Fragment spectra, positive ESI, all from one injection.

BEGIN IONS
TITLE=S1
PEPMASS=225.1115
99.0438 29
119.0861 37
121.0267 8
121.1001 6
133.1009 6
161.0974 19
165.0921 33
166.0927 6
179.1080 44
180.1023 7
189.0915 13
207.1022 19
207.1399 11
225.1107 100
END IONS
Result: Tentative composition C12H17O4+. Eluted at 150 s.

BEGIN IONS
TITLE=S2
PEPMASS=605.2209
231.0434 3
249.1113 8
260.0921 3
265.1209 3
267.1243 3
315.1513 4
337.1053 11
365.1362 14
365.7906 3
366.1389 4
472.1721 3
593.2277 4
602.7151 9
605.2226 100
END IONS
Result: The ion is C28H38NaO13+. A better scan would help confirm this. Eluted at 155 s.

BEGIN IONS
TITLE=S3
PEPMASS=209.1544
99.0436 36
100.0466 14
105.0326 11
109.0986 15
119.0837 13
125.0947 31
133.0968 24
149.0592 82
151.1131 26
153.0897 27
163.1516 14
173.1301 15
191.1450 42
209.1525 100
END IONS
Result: Low-mass fragments fit 99.0436 C5H7O2+. Eluted at 152 s.

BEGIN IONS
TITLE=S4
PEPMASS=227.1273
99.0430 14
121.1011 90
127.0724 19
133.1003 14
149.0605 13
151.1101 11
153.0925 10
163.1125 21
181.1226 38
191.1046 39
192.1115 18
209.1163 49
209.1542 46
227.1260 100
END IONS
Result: Tentative composition C12H19O4+. Estimated probability 0.58. Eluted at 147 s.
Peak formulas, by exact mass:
99.0430: C5H7O2+
121.1011: C9H13+
133.1003: C10H13+ (loss of C2H6O4)
181.1226: C11H17O2+ (loss of CH2O2)
209.1163: C12H17O3+ (loss of H2O)
227.1260: C12H19O4+ (precursor)

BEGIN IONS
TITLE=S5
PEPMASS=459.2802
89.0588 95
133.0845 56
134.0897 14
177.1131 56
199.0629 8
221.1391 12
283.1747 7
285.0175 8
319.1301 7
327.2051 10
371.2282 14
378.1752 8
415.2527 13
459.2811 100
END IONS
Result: Likely decaethylene glycol, OCCOCCOCCOCCOCCOCCOCCOCCOCCOCCO (C20H42O11, [M+H]+). Eluted at 153 s.

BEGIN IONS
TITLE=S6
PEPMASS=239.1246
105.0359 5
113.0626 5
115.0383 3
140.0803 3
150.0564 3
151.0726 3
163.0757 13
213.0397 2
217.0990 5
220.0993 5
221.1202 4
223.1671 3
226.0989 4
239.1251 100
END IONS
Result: Tentative composition C11H20NaO4+. A better scan would help confirm this. Eluted at 149 s.

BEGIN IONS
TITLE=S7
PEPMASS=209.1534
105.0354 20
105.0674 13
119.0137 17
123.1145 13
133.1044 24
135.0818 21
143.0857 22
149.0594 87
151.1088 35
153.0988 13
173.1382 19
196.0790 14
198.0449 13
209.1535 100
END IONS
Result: The ion is C13H21O2+. Eluted at 157 s.

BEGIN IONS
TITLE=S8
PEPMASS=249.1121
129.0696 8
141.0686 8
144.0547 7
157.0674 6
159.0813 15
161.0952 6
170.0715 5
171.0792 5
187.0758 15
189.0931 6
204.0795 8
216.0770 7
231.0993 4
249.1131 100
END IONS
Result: The ion is C14H17O4+. A better scan would help confirm this. Eluted at 154 s.

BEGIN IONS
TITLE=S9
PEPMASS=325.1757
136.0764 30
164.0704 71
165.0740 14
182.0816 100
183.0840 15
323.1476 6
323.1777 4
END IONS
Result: C16H25N2O5+; most likely C16H24N2O5 as [M+H]+. No structure assigned. A better scan would help confirm this. Estimated probability 0.80. Eluted at 158 s.
Peak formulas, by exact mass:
136.0764: C8H10NO+
164.0704: C9H10NO2+
182.0816: C9H12NO3+

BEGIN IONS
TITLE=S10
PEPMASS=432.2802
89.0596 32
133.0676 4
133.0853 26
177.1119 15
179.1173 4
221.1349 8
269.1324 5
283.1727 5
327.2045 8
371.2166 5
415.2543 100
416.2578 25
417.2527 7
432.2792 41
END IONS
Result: Tentative composition C18H42NO10+. This ion alone may not settle the call. Eluted at 146 s.

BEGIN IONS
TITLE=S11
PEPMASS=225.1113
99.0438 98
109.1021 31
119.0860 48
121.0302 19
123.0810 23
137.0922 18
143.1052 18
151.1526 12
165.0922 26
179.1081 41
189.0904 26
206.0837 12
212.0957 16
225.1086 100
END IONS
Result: Mass differences fit 2 H2O to 189.0904. Low-mass fragments fit 99.0438 C5H7O2+. Eluted at 151 s.

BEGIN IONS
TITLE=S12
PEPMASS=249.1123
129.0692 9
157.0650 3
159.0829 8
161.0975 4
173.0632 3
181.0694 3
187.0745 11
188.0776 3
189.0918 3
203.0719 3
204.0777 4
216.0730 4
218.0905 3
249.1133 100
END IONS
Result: Mass differences fit C2H4O2 to 189.0918. Low-mass fragments fit 129.0692 C10H9+. Eluted at 155 s.

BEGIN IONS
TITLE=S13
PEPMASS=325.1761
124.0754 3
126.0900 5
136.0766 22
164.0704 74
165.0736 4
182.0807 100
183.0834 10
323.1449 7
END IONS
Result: Tentative composition C16H25N2O5+. A better scan would help confirm this. Estimated probability 0.80. Eluted at 156 s.
Peak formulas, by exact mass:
164.0704: C9H10NO2+
182.0807: C9H12NO3+

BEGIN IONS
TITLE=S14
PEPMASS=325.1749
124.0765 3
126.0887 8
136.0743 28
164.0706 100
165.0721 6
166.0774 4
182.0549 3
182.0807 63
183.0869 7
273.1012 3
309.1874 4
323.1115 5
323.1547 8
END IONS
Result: C16H25N2O5+; most likely C16H24N2O5 as [M+H]+. No structure assigned. A better scan would help confirm this. Estimated probability 0.80. Eluted at 157 s.
Peak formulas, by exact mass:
164.0706: C9H10NO2+
182.0807: C9H12NO3+

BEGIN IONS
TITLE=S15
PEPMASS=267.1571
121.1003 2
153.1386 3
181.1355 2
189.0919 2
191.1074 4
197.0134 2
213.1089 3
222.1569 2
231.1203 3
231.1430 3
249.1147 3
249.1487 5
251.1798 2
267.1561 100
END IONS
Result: Tentative composition C13H24NaO4+. A better scan would help confirm this. Eluted at 148 s.

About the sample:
Organism: Homo sapiens
Mass spectrometer: maXis
Material: feces
Study: Danone fermentation study
MassIVE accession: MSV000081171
